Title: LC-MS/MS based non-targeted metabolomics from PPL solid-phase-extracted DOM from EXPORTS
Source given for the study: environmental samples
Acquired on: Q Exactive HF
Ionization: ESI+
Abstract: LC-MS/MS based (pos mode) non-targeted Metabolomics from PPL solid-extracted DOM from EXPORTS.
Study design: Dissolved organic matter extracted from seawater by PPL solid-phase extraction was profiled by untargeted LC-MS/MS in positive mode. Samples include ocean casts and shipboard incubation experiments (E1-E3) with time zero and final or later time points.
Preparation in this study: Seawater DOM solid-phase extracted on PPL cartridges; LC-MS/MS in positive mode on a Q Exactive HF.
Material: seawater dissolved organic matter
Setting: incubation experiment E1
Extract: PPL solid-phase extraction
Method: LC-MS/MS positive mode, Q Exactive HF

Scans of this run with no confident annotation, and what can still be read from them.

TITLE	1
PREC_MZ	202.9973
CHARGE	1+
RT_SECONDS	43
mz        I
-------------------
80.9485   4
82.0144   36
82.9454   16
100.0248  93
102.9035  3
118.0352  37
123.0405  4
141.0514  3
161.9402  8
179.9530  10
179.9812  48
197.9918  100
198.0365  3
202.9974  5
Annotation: Reads as magnesium adduct ion (MgC4H7N2O4S+). (p = 0.50)

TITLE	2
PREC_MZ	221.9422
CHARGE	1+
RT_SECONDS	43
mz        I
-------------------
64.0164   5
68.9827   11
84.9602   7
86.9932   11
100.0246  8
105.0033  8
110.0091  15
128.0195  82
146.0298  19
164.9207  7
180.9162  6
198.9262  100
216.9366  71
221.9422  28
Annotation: Likely metal adduct ion. (p = 0.58)

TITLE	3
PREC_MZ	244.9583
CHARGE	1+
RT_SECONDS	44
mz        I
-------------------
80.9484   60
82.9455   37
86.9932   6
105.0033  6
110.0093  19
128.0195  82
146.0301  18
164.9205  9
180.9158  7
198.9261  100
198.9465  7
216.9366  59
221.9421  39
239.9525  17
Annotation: Likely inorganic or metal-containing ion. (p = 0.80)

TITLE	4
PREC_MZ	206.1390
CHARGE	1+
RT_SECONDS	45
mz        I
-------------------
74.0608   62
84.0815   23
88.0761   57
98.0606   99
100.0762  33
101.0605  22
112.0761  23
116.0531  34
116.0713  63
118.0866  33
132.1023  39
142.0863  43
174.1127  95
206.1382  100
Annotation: Precursor loses CH4O to 174.1127. Fragment formulas: 174.1127 C8H16NO3+, 116.0713 C5H10NO2+, 98.0606 C5H8NO+, 74.0608 C3H8NO+. Ion C9H20NO4+, likely [M+H]+ of C9H19NO4; structure open. (p = 0.77).
Possible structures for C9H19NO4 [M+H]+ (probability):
4-(dimethylamino)-2-methoxy-6-methyloxane-3,5-diol, COC1OC(C)C(O)C(N(C)C)C1O 0.18
not listed 0.82

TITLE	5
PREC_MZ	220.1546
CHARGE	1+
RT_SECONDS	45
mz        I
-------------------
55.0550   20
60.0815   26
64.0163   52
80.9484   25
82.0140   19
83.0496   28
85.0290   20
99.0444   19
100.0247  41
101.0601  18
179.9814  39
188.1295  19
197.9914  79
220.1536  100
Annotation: Precursor loses CH4O to 188.1295. Main product ions: 188.1295 C9H18NO3+, 99.0444 C5H7O2+, 85.0290 C4H5O2+, 83.0496 C5H7O+, 60.0815 C3H10N+, 55.0550 C4H7+. The ion is C10H22NO4+. (p = 0.94).
Possible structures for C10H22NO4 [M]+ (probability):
COC1OC(C)C(O)C([N+](C)(C)C)C1O 0.28
COC1OC(C)C(O)C(O)C1[N+](C)(C)C (in silico) 0.04
not listed 0.68

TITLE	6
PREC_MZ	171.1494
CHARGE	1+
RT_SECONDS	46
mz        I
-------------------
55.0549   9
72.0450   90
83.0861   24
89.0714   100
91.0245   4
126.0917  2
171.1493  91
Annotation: Ion C9H19N2O+, likely [M+H]+ of C9H18N2O; structure open. (p = 0.90).
Possible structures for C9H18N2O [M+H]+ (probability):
3-Cyclohexyl-1,1-dimethylurea, CN(C)C(=O)NC1CCCCC1 0.14
not listed 0.86

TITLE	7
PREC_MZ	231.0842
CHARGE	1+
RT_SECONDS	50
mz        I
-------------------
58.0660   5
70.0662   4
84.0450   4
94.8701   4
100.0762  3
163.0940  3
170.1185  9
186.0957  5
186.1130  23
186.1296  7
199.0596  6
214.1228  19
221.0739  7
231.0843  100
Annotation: Precursor loses CH4O to 199.0596. By mass alone: 100.0762 C5H10NO+, 84.0450 C4H6NO+. Possible markers: 84.0450 (glutamate or glutamine fragment).

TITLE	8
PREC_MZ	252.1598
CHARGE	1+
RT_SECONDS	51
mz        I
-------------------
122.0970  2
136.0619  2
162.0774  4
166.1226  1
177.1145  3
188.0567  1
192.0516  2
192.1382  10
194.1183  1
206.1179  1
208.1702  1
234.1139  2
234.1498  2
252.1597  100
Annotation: Precursor loses H2O to 234.1498, CO2 to 208.1702, C2H6O to 206.1179, C2H4O2 to 192.1382. The ion is C14H22NO3+. This scan alone may not settle the call. (p = 0.95)

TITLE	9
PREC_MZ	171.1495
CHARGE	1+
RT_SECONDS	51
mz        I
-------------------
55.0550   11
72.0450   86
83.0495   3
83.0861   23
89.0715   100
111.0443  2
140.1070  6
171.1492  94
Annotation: Ion C9H19N2O+, likely [M+H]+ of C9H18N2O; structure open. (p = 0.90).
Possible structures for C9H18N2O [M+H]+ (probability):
3-Cyclohexyl-1,1-dimethylurea, CN(C)C(=O)NC1CCCCC1 0.14
not listed 0.86

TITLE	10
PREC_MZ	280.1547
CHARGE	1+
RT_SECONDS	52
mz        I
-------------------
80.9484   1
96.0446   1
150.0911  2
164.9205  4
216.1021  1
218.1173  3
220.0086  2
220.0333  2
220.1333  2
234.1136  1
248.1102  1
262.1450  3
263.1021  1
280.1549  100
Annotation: Precursor loses H2O to 262.1450, C2H6O to 234.1136, C2H4O2 to 220.1333. Ion formula probably C15H22NO4+. (p = 0.88)

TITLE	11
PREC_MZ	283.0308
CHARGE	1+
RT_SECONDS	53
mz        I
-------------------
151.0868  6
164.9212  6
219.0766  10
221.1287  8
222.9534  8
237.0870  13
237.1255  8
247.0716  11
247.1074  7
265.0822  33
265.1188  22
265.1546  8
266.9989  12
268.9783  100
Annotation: Likely inorganic or metal-containing ion. This scan alone may not settle the call. (p = 0.78)

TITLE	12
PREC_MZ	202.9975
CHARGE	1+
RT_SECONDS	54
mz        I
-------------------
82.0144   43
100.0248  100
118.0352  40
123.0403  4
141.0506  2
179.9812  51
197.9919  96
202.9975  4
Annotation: Reads as magnesium adduct ion (MgC4H7N2O4S+). (p = 0.50)

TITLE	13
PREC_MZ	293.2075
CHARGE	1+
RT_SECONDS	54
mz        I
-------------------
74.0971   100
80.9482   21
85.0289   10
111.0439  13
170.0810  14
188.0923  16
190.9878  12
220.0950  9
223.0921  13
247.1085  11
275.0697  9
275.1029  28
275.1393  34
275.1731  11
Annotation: By mass alone: 85.0289 C4H5O2+, 74.0971 C4H12N+.

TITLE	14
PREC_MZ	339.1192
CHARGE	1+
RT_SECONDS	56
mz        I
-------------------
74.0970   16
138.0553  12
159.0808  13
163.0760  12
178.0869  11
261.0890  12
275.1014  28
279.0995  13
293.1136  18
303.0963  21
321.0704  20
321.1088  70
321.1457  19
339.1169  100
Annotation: Precursor loses H2O to 321.1088, CH2O2 to 293.1136, C2H4O2 to 279.0995. Ion C15H19N2O7+, likely [M+H]+ of C15H18N2O7; structure open. This scan alone may not settle the call. (p = 0.75).
Possible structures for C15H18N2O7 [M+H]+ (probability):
COc1cc(N2C(=O)NC(CCC(=O)O)C2=O)cc(OC)c1OC 0.11
not listed 0.89

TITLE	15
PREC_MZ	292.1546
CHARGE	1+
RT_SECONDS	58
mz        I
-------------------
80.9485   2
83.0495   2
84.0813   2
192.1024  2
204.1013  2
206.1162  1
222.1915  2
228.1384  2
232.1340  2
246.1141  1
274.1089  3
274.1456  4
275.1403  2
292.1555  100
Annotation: Precursor loses H2O to 274.1456, C2H6O to 246.1141, C2H4O2 to 232.1340, CH2O2 + H2O to 228.1384. Fragments: 246.1141 C14H16NO3+, 232.1340 C14H18NO2+, 228.1384 C15H18NO+, 192.1024 C11H14NO2+, 84.0813 C5H10N+, 83.0495 C5H7O+. Ion C16H22NO4+, likely [M+H]+ of C16H21NO4; structure open.

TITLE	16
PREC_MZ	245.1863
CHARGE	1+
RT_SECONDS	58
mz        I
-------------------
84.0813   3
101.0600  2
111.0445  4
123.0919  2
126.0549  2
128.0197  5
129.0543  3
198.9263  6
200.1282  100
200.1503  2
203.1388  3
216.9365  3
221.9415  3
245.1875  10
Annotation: Precursor loses C2H7N to 200.1282. Ion formula probably C12H25N2O3+. (p = 0.51)

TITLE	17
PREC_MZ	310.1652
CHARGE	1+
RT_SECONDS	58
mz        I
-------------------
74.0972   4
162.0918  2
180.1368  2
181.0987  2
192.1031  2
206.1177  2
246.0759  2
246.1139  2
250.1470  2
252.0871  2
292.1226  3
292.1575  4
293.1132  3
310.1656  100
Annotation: Ion formula probably C16H24NO5+. This scan alone may not settle the call.

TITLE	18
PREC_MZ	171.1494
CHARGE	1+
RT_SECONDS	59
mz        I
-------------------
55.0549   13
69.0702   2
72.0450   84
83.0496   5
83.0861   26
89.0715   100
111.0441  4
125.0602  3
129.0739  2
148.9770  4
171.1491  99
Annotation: Fragment formulas: 89.0715 C3H9N2O+, 83.0861 C6H11+, 72.0450 C3H6NO+, 55.0549 C4H7+. Ion C9H19N2O+, likely [M+H]+ of C9H18N2O; structure open. (p = 0.90).
Possible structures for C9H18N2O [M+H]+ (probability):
3-Cyclohexyl-1,1-dimethylurea, CN(C)C(=O)NC1CCCCC1 0.14
not listed 0.86

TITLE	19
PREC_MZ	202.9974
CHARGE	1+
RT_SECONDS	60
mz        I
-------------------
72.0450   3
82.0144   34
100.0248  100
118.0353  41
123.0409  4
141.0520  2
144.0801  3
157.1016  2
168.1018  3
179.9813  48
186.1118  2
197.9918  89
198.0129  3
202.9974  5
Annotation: Reads as magnesium adduct ion (MgC4H7N2O4S+). (p = 0.50)

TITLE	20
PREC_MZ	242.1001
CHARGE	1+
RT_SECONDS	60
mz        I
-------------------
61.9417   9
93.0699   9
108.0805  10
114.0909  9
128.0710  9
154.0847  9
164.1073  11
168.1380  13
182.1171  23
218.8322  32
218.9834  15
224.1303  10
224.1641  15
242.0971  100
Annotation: The ion is C9H17NNaO5+. This ion alone may not settle the call.

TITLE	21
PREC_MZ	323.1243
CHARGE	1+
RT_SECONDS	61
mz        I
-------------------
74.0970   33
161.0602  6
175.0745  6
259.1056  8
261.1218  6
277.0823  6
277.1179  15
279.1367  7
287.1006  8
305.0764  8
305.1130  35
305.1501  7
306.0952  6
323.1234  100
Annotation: Precursor loses C2H6O to 277.0823. The ion is C15H19N2O6+.

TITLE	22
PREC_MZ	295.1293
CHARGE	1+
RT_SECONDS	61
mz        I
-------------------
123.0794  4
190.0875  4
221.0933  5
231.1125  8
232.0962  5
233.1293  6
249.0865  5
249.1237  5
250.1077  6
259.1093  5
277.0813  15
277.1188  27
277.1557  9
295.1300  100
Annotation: Precursor loses H2O to 277.1188, 2 H2O to 259.1093, CH3NO to 250.1077, CH2O2 to 249.1237. Fragment formulas: 277.1188 C14H17N2O4+, 231.1125 C13H15N2O2+. Ion formula probably C14H19N2O5+. (p = 0.69)

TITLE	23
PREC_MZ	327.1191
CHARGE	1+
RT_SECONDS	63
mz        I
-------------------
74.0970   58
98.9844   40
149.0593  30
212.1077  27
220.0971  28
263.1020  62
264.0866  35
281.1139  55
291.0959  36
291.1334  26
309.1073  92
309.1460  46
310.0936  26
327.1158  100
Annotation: Precursor loses NH3 to 310.0936, CH2O2 to 281.1139. Ion formula probably C14H19N2O7+.

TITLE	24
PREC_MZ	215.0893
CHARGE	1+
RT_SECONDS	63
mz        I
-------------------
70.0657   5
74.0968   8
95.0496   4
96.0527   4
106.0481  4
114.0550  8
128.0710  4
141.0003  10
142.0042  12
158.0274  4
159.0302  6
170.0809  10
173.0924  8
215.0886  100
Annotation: By mass alone: 173.0924 C7H13N2O3+, 70.0657 C4H8N+. Possible markers: 70.0657 (proline immonium).

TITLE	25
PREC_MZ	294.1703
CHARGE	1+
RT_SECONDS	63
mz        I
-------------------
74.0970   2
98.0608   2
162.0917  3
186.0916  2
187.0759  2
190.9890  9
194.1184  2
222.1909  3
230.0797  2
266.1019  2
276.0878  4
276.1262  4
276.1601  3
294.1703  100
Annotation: Precursor loses H2O to 276.1601. Ion formula probably C16H24NO4+. This scan alone may not settle the call.

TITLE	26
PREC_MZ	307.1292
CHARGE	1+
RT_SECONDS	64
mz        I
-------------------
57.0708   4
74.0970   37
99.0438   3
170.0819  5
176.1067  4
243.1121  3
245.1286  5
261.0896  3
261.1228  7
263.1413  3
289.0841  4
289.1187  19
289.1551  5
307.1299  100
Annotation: Precursor loses H2O to 289.1187. Ion formula probably C15H19N2O5+. This scan alone may not settle the call. (p = 0.82).
Possible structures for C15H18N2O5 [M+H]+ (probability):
COc1ccc(CCN2C(=O)NC(CCC(=O)O)C2=O)cc1 0.11
not listed 0.89

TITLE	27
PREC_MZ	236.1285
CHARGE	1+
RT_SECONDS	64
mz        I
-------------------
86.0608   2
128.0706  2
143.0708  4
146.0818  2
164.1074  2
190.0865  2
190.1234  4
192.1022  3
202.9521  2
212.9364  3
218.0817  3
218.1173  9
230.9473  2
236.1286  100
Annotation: Precursor loses H2O to 218.1173, CH2O2 to 190.1234, C2H6O to 190.0865. Main product ions: 218.1173 C13H16NO2+, 143.0708 C7H11O3+. Ion C13H18NO3+, likely [M+H]+ of C13H17NO3; structure open. (p = 0.72)

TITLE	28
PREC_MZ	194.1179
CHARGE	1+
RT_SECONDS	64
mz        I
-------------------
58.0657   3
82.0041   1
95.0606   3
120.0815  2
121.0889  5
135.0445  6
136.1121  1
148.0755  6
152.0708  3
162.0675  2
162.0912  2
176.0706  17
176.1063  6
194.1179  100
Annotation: Precursor loses CH4O to 162.0912, C3H6 to 152.0708, C2H6O to 148.0755, C3H9N to 135.0445. Peaks explained: 152.0708 C8H10NO2+, 148.0755 C9H10NO+, 135.0445 C8H7O2+. The ion is C11H16NO2+. (p = 0.99)

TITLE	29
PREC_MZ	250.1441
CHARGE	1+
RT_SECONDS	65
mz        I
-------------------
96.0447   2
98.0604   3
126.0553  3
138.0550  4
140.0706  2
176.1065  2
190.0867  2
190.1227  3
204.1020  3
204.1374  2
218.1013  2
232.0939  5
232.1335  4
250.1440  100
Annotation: Precursor loses H2O to 232.1335, C2H6O to 204.1020, C2H4O2 to 190.1227. The ion is C14H20NO3+. (p = 0.95)
